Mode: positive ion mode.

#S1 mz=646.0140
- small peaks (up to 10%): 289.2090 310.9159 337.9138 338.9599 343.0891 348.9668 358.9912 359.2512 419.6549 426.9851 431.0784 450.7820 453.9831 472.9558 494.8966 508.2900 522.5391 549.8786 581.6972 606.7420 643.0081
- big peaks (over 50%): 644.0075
Likely inorganic or metal-containing ion. Confidence 0.65. It comes off at 0.6 min.

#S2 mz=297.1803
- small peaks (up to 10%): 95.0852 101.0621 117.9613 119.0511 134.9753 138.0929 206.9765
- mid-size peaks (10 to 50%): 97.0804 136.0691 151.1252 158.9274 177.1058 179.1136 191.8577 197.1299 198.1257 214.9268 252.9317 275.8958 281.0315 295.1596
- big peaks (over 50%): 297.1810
Best ion formula, uncertain: C15H25N2O4+. A better scan would help confirm this. It comes off at 2.9 min.

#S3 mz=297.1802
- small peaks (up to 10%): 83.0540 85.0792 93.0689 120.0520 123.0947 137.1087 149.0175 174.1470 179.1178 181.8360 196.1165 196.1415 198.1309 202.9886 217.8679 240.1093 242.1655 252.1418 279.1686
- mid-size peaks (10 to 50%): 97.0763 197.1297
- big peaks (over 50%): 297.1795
Best ion formula, uncertain: C15H25N2O4+. A better scan would help confirm this. It comes off at 3.0 min.

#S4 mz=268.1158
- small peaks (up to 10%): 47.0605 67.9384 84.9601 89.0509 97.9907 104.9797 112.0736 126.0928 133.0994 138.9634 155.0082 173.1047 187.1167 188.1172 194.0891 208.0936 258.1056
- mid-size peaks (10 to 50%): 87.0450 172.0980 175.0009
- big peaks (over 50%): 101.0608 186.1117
The ion is C11H19NNaO5+. This ion alone may not settle the call. It comes off at 3.6 min.

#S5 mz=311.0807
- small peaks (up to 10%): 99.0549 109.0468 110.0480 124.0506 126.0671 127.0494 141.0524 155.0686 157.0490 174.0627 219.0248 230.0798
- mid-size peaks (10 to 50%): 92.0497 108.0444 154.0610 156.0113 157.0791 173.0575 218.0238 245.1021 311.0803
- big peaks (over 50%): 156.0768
[M+H]+ of C12H14N4O4S, probably Sulfadimethoxine, COc1cc(NS(=O)(=O)c2ccc(N)cc2)nc(OC)n1. Class: Benzene and substituted derivatives. Confidence 0.78. It comes off at 4.3 min.
Ranked candidates for C12H14N4O4S [M+H]+: 0.78 Sulfadimethoxine, COc1cc(NS(=O)(=O)c2ccc(N)cc2)nc(OC)n1 | 0.09 sulphamoprine, COc1cc(OC)nc(NS(=O)(=O)c2ccc(N)cc2)n1 | 0.05 Sulfadoxine, COc1ncnc(NS(=O)(=O)c2ccc(N)cc2)c1OC | 0.08 none of these
Peak assignments: 92.0497 C6H6N+ (piece *c1ccc(N)cc1) | 99.0549 C4H7N2O+ | 108.0444 C6H6NO+ | 127.0494 C5H7N2O2+ | 154.0610 C6H8N3O2+ (piece *Nc1cc(OC)nc(OC)n1) | 156.0113 C6H6NO2S+ (piece *S(=O)(=O)c1ccc(N)cc1) | 156.0768 C6H10N3O2+ (piece *Nc1cc(OC)nc(OC)n1) | 173.0575 C9H7N3O+• | 218.0238 C6H8N3O4S+ (piece *S(=O)(=O)Nc1cc(OC)nc(OC)n1) | 245.1021 C12H13N4O2+ (H2O2S lost) | 311.0803 C12H15N4O4S+ (precursor)

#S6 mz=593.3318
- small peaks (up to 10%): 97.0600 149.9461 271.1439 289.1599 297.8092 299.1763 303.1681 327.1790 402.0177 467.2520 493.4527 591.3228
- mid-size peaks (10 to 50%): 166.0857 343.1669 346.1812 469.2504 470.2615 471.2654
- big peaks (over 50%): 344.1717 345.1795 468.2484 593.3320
Ion C33H45N4O6+, likely [M+H]+ of C33H44N4O6; structure open. Class: Tetrapyrroles and derivatives. Confidence 0.82. It comes off at 4.3 min.
Ranked candidates for C33H44N4O6 [M+H]+: 0.12 CCC1=C(C)C(=O)NC1CC1=NC(=Cc2[nH]c(CC3NC(=O)C(CC)C3C)c(C)c2CCC(=O)O)C(CCC(=O)O)=C1C (in silico) | 0.04 CCC=C(C)C(Cc1[nH]c(C=C2N=C(CC3NC(=O)C(C)=C3CC)C(C)=C2CCC(=O)O)c(CCC(=O)O)c1C)NC=O | 0.84 none of these
Peak assignments: 166.0857 C9H12NO2+ | 271.1439 C16H19N2O2+ | 289.1599 C21H21O+ | 299.1763 C18H23N2O2+ | 343.1669 C19H23N2O4+ | 344.1717 C19H24N2O4+• | 345.1795 C19H25N2O4+ | 467.2520 C27H35N2O5+ | 468.2484 C26H34N3O5+ | 469.2504 C30H33N2O3+ | 593.3320 C33H45N4O6+ (precursor)

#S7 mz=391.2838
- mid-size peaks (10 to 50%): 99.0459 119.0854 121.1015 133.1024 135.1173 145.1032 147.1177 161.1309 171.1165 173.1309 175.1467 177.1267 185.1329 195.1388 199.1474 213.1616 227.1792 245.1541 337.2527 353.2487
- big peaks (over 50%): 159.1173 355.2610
The ion is C24H39O4+. Class: Steroids and steroid derivatives. Confidence 1.00. It comes off at 5.0 min.
Ranked candidates for C24H38O4 [M+H]+: 0.11 3a,7k-chenodeoxy-cholic-acid, CC(CCC(=O)O)C1CCC2C3C(=O)CC4CC(O)CCC4(C)C3CCC12C | 0.06 7alpha-hydroxy-3-oxo-5beta-cholan-24-oate, CC(CCC(=O)O)C1CCC2C3C(O)CC4CC(=O)CCC4(C)C3CCC12C | 0.05 3beta,7alpha-Dihydroxychol-4-en-24-oic Acid, CC(CCC(=O)O)C1CCC2C3C(O)CC4=CC(O)CCC4(C)C3CCC12C | 0.78 none of these
Peak assignments: 119.0854 C9H11+ | 121.1015 C9H13+ | 135.1173 C10H15+ | 147.1177 C11H15+ | 159.1173 C12H15+ | 171.1165 C13H15+ | 177.1267 C12H17O+ | 185.1329 C14H17+ | 195.1388 C12H19O2+ | 199.1474 C15H19+ | 227.1792 C17H23+ | 245.1541 C16H21O2+ | 337.2527 C24H33O+ (3 H2O lost)

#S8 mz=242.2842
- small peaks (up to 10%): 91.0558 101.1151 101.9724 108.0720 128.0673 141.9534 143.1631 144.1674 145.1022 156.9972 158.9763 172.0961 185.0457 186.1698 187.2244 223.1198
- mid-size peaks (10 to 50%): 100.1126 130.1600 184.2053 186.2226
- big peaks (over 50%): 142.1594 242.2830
[M]+ of C16H36N; best candidate, uncertain: Tetrabutylammonium, CCCC[N+](CCCC)(CCCC)CCCC. Class: Organonitrogen compounds. A better scan would help confirm this. Confidence 0.54. It comes off at 5.0 min.
Ranked candidates: 0.54 Tetrabutylammonium, CCCC[N+](CCCC)(CCCC)CCCC as [M]+ | 0.09 dibutyl-ethyl-hexylazanium, CCCCCC[N+](CC)(CCCC)CCCC as [M]+ | 0.06 Hexadecylamine, CCCCCCCCCCCCCCCCN as [M+H]+ | 0.06 tributyl(2-methylpropyl)azanium, CCCC[N+](CCCC)(CCCC)CC(C)C as [M]+ | 0.04 dibutyl-bis(2-methylpropyl)azanium, CCCC[N+](CCCC)(CC(C)C)CC(C)C as [M]+ | 0.21 none of these
Peak assignments: 100.1126 C6H14N+ | 142.1594 C9H20N+ | 184.2053 C12H26N+ (C4H10 lost) | 186.2226 C12H28N+ (C4H8 lost) | 242.2830 C16H36N+ (precursor)

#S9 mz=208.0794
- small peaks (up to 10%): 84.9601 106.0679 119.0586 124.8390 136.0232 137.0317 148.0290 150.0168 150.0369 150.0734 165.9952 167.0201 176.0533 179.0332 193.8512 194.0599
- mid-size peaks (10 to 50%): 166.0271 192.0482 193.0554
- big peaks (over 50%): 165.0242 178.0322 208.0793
Ion C11H14NOS+, likely [M+H]+ of C11H13NOS; structure open. A better scan would help confirm this. Confidence 0.76. It comes off at 5.4 min.
Peak assignments: 150.0369 C8H8NS+ (C3H6O lost) | 165.0242 C8H7NOS+• | 176.0533 C10H10NS+ (CH4O lost) | 178.0322 C9H8NOS+ (C2H6 lost) | 192.0482 C10H10NOS+ (CH4 lost) | 193.0554 C10H11NOS+• | 208.0793 C11H14NOS+ (precursor)

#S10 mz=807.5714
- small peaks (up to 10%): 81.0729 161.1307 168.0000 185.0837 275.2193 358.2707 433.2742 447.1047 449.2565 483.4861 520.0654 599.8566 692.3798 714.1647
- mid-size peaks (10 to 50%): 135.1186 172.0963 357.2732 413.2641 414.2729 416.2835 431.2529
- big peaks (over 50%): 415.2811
Best ion formula, uncertain: C48H80NaO8+. It comes off at 5.6 min.

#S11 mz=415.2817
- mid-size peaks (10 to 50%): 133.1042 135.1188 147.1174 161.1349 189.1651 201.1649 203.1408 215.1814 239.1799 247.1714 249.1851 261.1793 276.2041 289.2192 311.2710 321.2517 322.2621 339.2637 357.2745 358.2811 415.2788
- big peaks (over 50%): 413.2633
The ion is C24H40NaO4+. It comes off at 5.7 min.

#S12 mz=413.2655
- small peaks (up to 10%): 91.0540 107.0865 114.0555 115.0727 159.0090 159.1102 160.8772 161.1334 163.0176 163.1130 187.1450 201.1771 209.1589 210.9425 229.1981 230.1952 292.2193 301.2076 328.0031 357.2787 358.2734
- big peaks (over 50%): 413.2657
Best ion formula, uncertain: C24H38NaO4+. It comes off at 5.7 min.

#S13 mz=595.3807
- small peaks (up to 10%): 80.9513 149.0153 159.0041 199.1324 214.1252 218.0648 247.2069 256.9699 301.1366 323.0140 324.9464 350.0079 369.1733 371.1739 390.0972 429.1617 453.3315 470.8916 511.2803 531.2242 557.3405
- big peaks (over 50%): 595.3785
Best ion formula, uncertain: C31H56NaO9+. This ion alone may not settle the call. It comes off at 7.3 min.

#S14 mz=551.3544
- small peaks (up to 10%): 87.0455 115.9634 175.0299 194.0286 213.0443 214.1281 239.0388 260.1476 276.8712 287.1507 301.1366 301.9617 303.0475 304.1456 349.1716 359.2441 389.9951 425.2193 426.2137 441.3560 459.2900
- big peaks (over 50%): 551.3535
Best ion formula, uncertain: C29H52NaO8+. This ion alone may not settle the call. It comes off at 7.3 min.

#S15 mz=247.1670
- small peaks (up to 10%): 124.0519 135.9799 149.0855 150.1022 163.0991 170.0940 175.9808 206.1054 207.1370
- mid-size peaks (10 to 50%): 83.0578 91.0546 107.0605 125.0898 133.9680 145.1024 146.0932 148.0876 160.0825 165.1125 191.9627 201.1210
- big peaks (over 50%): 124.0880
The ion is C12H19N6+. A better scan would help confirm this. It comes off at 8.2 min.

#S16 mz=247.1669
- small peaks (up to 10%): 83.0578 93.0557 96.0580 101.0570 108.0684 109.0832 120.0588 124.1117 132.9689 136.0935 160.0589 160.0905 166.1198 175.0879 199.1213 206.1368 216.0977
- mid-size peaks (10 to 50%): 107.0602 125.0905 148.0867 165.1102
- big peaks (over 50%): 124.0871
Best ion formula, uncertain: C12H19N6+. A better scan would help confirm this. Confidence 0.83. It comes off at 8.7 min.
Peak assignments: 107.0602 C6H7N2+ | 124.0871 C6H10N3+ | 124.1117 C8H14N+ | 148.0867 C8H10N3+ (C4H9N3 lost)

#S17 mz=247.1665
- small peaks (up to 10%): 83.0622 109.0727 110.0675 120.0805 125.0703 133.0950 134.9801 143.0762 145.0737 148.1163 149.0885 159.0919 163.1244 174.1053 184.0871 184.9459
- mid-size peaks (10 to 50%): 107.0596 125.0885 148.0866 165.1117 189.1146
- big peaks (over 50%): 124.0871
The ion is C12H19N6+. A better scan would help confirm this. Confidence 0.95. It comes off at 9.3 min.
Peak assignments: 107.0596 C6H7N2+ | 120.0805 C8H10N+ | 124.0871 C6H10N3+ | 148.0866 C8H10N3+ (C4H9N3 lost) | 159.0919 C10H11N2+ (C2H8N4 lost)

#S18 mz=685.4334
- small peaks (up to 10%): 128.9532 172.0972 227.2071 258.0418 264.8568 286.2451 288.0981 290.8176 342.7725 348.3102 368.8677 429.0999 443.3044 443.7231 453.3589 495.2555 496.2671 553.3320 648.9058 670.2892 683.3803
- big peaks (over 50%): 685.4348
Best ion formula, uncertain: C42H63NaO4P+. This ion alone may not settle the call. It comes off at 9.4 min.

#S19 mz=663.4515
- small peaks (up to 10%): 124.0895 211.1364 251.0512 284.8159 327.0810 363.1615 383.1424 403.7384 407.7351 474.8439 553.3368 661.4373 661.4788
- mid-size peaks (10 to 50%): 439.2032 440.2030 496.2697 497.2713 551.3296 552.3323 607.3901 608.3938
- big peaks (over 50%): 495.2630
[M+H]+ of C42H63O4P, probably Tris(2,4-di-tert-butylphenyl)phosphate, CC(C)(C)c1ccc(OP(=O)(Oc2ccc(C(C)(C)C)cc2C(C)(C)C)Oc2ccc(C(C)(C)C)cc2C(C)(C)C)c(C(C)(C)C)c1. It comes off at 9.4 min.

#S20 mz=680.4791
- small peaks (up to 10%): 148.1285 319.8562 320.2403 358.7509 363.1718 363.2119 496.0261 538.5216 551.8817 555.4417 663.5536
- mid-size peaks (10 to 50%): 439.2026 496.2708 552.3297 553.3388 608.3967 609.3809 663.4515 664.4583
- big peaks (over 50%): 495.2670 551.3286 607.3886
[M+NH4]+ of C42H63O4P, probably Tris(2,4-di-tert-butylphenyl)phosphate, CC(C)(C)c1ccc(OP(=O)(Oc2ccc(C(C)(C)C)cc2C(C)(C)C)Oc2ccc(C(C)(C)C)cc2C(C)(C)C)c(C(C)(C)C)c1. Class: Organic phosphoric acids and derivatives. Confidence 0.77. It comes off at 9.5 min.
Ranked candidates for C42H63O4P [M+NH4]+: 0.77 Tris(2,4-di-tert-butylphenyl)phosphate, CC(C)(C)c1ccc(OP(=O)(Oc2ccc(C(C)(C)C)cc2C(C)(C)C)Oc2ccc(C(C)(C)C)cc2C(C)(C)C)c(C(C)(C)C)c1 | 0.23 none of these
Peak assignments: 363.1718 C20H28O4P+ | 363.2119 C28H27+ | 439.2026 C26H32O4P+ | 495.2670 C30H40O4P+ | 551.3286 C34H48O4P+ | 607.3886 C38H56O4P+ (C4H11N lost) | 608.3967 C38H57O4P+• | 663.4515 C42H64O4P+ (NH3 lost) | 664.4583 C42H65O4P+•

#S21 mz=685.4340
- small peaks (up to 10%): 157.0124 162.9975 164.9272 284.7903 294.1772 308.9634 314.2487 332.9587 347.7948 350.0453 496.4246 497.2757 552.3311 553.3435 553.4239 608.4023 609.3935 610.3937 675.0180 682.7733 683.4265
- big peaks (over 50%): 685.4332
Best ion formula, uncertain: C42H63NaO4P+. This ion alone may not settle the call. It comes off at 9.5 min.

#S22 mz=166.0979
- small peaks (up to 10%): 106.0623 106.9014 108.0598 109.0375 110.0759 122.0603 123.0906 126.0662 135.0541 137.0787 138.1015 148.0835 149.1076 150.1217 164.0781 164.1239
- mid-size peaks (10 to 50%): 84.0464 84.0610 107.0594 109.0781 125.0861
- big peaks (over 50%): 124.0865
Ion C8H12N3O+, likely [M+H]+ of C8H11N3O; structure open. A better scan would help confirm this. Confidence 0.83. It comes off at 9.5 min.
Ranked candidates for C8H11N3O [M+H]+: 0.04 CC(=O)Nc1cc(C)cc(N)n1 (in silico) | 0.03 CC(=O)Nc1ccc(C)c(N)n1 (in silico) | 0.03 CC(=O)Nc1nc(N)ccc1C (in silico) | 0.90 none of these
Peak assignments: 107.0594 C6H7N2+ (C2H5NO lost) | 122.0603 C7H8NO+ (CH4N2 lost) | 124.0865 C6H10N3+ (C2H2O lost) | 126.0662 C5H8N3O+ (C3H4 lost)

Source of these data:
Organism or sample type: Rattus norvegicus
Mass spectrometer: maXis
Sample: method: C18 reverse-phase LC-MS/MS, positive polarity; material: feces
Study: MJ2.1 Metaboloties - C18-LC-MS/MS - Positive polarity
